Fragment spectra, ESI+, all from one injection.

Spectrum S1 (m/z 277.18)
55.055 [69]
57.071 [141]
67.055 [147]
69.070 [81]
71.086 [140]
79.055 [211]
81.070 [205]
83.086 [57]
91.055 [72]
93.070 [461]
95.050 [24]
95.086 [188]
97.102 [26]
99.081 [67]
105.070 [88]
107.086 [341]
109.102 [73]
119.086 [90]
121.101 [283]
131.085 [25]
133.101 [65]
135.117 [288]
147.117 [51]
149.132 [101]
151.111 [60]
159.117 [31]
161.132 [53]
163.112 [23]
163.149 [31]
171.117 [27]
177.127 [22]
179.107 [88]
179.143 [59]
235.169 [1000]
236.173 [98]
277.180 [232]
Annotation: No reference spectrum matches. Formula: undetermined. Fragments with one fitting formula: 161.132 C12H17+, 149.132 C11H17+, 147.117 C11H15+, 135.117 C10H15+, 119.086 C9H11+, 109.102 C8H13+, 107.086 C8H11+, 105.070 C8H9+, 99.081 C6H11O+, 95.086 C7H11+, 93.070 C7H9+, 91.055 C7H7+, 83.086 C6H11+, 81.070 C6H9+, 79.055 C6H7+, 71.086 C5H11+, 69.070 C5H9+, 67.055 C5H7+, 55.055 C4H7+. RT = 5.9 min

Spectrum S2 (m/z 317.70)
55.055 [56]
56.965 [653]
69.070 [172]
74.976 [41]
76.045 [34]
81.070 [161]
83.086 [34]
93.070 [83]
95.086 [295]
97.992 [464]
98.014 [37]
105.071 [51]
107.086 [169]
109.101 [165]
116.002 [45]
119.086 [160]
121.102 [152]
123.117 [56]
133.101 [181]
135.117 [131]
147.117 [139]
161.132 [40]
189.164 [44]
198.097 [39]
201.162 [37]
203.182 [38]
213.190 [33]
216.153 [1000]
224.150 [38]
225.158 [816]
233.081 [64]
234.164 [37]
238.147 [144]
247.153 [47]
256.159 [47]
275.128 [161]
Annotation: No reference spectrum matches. Formula: undetermined. Fragments with one fitting formula: 109.101 C8H13+, 107.086 C8H11+, 95.086 C7H11+, 93.070 C7H9+, 81.070 C6H9+, 69.070 C5H9+, 55.055 C4H7+. RT = 5.9 min

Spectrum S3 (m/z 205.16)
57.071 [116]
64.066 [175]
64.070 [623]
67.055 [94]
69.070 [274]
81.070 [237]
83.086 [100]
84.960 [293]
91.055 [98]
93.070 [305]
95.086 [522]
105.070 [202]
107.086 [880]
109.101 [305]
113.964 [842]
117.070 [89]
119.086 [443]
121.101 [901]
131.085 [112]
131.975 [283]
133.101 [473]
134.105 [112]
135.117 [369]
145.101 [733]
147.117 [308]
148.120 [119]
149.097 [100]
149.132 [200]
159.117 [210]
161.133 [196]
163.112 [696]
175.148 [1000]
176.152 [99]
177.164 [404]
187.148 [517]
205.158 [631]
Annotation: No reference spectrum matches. Formula: undetermined. Fragments with one fitting formula: 161.133 C12H17+, 159.117 C12H15+, 149.132 C11H17+, 149.097 C10H13O+, 147.117 C11H15+, 145.101 C11H13+, 135.117 C10H15+, 131.085 C10H11+, 119.086 C9H11+, 117.070 C9H9+, 109.101 C8H13+, 107.086 C8H11+, 105.070 C8H9+, 95.086 C7H11+, 93.070 C7H9+, 91.055 C7H7+, 81.070 C6H9+, 69.070 C5H9+, 67.055 C5H7+. RT = 5.9 min

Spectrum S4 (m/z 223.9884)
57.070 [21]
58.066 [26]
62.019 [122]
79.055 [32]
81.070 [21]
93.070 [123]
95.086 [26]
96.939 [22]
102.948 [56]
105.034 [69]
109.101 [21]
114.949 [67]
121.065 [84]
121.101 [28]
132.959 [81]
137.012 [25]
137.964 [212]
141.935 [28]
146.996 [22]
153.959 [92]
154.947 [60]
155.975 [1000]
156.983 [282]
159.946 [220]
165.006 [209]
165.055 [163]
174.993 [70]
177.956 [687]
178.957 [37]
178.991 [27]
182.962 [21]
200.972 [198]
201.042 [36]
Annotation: Reads as inorganic or metal-containing ion. RT = 5.9 min

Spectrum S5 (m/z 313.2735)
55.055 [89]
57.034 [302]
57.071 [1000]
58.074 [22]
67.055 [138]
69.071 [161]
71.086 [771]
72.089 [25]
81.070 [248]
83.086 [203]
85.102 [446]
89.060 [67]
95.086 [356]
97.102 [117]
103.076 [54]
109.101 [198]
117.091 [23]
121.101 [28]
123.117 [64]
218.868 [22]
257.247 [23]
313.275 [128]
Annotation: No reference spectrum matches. Formula: undetermined. Fragments with one fitting formula: 123.117 C9H15+, 109.101 C8H13+, 103.076 C5H11O2+, 97.102 C7H13+, 95.086 C7H11+, 89.060 C4H9O2+, 85.102 C6H13+, 83.086 C6H11+, 81.070 C6H9+, 71.086 C5H11+, 69.071 C5H9+, 67.055 C5H7+. RT = 5.9 min

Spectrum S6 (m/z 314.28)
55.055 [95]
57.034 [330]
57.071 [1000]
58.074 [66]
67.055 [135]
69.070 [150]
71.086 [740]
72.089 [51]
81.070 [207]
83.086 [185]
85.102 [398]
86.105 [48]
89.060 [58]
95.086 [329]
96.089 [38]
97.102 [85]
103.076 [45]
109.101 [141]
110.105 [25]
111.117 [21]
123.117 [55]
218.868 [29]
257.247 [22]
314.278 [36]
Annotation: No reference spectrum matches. Formula: undetermined. Fragments with one fitting formula: 123.117 C9H15+, 109.101 C8H13+, 97.102 C7H13+, 95.086 C7H11+, 89.060 C4H9O2+, 85.102 C6H13+, 83.086 C6H11+, 81.070 C6H9+, 71.086 C5H11+, 69.070 C5H9+, 67.055 C5H7+. RT = 6.0 min

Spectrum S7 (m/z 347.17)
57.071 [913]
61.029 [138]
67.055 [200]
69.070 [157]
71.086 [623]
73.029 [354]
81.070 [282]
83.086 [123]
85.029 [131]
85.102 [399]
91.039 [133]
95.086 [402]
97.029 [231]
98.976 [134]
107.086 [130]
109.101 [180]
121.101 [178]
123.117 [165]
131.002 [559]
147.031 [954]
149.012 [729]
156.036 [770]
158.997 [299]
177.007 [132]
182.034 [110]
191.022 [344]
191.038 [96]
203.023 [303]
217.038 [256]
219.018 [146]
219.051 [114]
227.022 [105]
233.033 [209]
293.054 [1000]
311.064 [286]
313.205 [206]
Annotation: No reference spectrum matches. Formula: undetermined. Fragments with one fitting formula: 123.117 C9H15+, 109.101 C8H13+, 107.086 C8H11+, 97.029 C5H5O2+, 95.086 C7H11+, 91.039 C3H7O3+, 85.102 C6H13+, 85.029 C4H5O2+, 83.086 C6H11+, 81.070 C6H9+, 73.029 C3H5O2+, 71.086 C5H11+, 69.070 C5H9+, 67.055 C5H7+, 61.029 C2H5O2+. RT = 6.0 min

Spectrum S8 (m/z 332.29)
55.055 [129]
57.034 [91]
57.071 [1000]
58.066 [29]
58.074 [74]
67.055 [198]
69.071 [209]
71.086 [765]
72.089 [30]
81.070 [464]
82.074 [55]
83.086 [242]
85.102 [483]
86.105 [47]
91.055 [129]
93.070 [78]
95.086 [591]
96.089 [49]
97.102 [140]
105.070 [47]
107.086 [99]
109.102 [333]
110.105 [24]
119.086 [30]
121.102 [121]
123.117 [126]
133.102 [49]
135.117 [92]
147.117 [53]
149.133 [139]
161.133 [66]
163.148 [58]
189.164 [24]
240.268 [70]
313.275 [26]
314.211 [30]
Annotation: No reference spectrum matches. Formula: undetermined. Fragments with one fitting formula: 123.117 C9H15+, 109.102 C8H13+, 107.086 C8H11+, 97.102 C7H13+, 95.086 C7H11+, 93.070 C7H9+, 91.055 C7H7+, 85.102 C6H13+, 83.086 C6H11+, 81.070 C6H9+, 71.086 C5H11+, 69.071 C5H9+, 67.055 C5H7+, 57.034 C3H5O+. RT = 6.0 min

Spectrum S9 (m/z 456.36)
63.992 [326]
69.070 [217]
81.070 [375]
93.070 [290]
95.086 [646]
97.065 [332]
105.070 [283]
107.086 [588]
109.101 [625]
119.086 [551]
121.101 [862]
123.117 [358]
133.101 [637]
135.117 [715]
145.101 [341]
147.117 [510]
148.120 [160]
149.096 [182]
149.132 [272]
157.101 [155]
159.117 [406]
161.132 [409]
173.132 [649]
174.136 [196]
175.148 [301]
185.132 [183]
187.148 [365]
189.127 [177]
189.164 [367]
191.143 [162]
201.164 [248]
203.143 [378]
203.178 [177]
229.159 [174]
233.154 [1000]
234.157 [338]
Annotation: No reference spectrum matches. Formula: undetermined. Fragments with one fitting formula: 173.132 C13H17+, 161.132 C12H17+, 159.117 C12H15+, 157.101 C12H13+, 149.132 C11H17+, 149.096 C10H13O+, 147.117 C11H15+, 145.101 C11H13+, 135.117 C10H15+, 123.117 C9H15+, 119.086 C9H11+, 109.101 C8H13+, 107.086 C8H11+, 105.070 C8H9+, 97.065 C6H9O+, 95.086 C7H11+, 93.070 C7H9+, 81.070 C6H9+, 69.070 C5H9+. RT = 6.0 min

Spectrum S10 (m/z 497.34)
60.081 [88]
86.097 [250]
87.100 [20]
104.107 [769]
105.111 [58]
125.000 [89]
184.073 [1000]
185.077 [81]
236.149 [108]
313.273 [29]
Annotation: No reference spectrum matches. Formula: undetermined. Fragments with one fitting formula: 104.107 C5H14NO+, 86.097 C5H12N+, 60.081 C3H10N+. RT = 6.0 min

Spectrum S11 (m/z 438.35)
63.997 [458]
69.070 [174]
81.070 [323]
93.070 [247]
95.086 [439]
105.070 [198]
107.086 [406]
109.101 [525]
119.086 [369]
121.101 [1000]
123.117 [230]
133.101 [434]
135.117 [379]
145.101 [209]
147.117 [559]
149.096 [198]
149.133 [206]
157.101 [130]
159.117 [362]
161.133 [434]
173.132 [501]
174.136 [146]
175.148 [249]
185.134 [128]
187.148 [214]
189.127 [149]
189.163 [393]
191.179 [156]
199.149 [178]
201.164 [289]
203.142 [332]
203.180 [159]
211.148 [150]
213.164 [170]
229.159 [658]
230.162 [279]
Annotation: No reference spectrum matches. Formula: undetermined. Fragments with one fitting formula: 173.132 C13H17+, 161.133 C12H17+, 159.117 C12H15+, 157.101 C12H13+, 149.133 C11H17+, 149.096 C10H13O+, 147.117 C11H15+, 135.117 C10H15+, 123.117 C9H15+, 119.086 C9H11+, 109.101 C8H13+, 107.086 C8H11+, 105.070 C8H9+, 95.086 C7H11+, 93.070 C7H9+, 81.070 C6H9+, 69.070 C5H9+. RT = 6.0 min

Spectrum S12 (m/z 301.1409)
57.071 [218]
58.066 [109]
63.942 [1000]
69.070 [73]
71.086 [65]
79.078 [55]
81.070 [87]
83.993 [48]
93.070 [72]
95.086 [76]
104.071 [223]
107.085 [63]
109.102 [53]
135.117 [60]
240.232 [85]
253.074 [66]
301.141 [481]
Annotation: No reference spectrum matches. Formula: undetermined. Fragments with one fitting formula: 135.117 C10H15+, 109.102 C8H13+, 107.085 C8H11+, 104.071 C4H10NO2+, 95.086 C7H11+, 93.070 C7H9+, 81.070 C6H9+, 71.086 C5H11+, 69.070 C5H9+, 58.066 C3H8N+, 57.071 C4H9+. RT = 6.0 min

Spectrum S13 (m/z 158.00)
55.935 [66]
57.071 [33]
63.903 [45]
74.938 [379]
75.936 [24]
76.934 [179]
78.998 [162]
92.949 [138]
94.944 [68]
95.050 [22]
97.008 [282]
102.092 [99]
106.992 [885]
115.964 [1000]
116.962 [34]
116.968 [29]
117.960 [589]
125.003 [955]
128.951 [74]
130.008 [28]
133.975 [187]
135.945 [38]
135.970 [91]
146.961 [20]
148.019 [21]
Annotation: Reads as inorganic or metal-containing ion. A better scan would help confirm this. RT = 6.0 min

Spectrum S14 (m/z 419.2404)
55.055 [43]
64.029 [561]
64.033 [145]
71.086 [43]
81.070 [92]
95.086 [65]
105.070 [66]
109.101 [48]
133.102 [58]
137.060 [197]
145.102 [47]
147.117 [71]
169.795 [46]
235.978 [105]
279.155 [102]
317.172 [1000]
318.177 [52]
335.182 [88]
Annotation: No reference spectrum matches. Formula: undetermined. Fragments with one fitting formula: 147.117 C11H15+, 105.070 C8H9+, 95.086 C7H11+, 81.070 C6H9+. RT = 6.1 min

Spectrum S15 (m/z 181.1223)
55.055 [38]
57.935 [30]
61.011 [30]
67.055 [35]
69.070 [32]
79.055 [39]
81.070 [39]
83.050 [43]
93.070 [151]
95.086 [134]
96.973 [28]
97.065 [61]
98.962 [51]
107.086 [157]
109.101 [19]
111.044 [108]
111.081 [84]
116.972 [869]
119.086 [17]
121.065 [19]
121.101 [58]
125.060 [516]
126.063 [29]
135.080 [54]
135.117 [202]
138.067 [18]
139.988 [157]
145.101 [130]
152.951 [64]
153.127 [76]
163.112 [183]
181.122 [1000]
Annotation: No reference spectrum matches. Formula: undetermined. Fragments with one fitting formula: 135.117 C10H15+, 135.080 C9H11O+, 125.060 C7H9O2+, 111.081 C7H11O+, 111.044 C6H7O2+, 107.086 C8H11+, 97.065 C6H9O+, 95.086 C7H11+, 93.070 C7H9+. RT = 6.1 min

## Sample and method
Species: Euphorbiaceae
Mass spectrometer: Q-Exactive Plus
Preparation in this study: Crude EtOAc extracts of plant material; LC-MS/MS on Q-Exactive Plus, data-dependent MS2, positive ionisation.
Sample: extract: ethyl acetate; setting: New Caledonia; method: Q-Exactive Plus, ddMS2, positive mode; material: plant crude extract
Project: New Caledonian Euphorbiaceae part2
